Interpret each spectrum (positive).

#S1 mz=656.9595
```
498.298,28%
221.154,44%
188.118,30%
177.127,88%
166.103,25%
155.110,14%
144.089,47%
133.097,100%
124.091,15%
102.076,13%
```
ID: No confident match or formula. Elutes at 5.3 min.

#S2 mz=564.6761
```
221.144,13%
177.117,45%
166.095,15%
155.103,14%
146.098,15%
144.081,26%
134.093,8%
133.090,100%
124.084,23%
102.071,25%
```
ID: By mass alone: 146.098 C10H12N+, 144.081 C10H10N+. Elutes at 5.7 min.

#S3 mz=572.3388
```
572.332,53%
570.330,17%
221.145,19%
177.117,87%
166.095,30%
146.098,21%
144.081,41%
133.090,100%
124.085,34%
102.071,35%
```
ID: By mass alone: 146.098 C10H12N+, 144.081 C10H10N+. Elutes at 5.7 min.

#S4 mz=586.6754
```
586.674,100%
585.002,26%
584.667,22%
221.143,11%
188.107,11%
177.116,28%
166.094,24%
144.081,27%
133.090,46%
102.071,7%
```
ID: By mass alone: 144.081 C10H10N+. Elutes at 5.7 min.

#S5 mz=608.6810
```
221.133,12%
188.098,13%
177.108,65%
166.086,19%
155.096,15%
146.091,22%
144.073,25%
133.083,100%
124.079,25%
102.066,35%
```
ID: By mass alone: 146.091 C5H12N3O2+. Elutes at 5.8 min.

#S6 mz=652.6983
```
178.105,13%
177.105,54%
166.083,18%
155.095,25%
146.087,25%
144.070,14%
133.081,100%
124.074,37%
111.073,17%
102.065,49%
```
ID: By mass alone: 102.065 C3H8N3O+. Elutes at 5.9 min.

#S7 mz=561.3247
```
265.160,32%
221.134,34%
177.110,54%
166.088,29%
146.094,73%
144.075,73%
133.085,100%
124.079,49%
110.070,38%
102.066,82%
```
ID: Best ion formula, uncertain: C28H49O11+. The call may need more than this one scan. Much of the strong signal is not assigned to this ion. Elutes at 6.1 min.

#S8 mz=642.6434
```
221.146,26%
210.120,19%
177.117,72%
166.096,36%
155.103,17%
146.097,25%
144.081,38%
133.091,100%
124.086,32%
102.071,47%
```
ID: By mass alone: 146.097 C10H12N+, 144.081 C10H10N+. Elutes at 6.2 min.

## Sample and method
Source: Homo sapiens
Instrument: maXis
Study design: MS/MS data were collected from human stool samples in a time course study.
Method: maXis instrument, MS/MS
Material: stool
Study: Human Stool Study from Human Stool
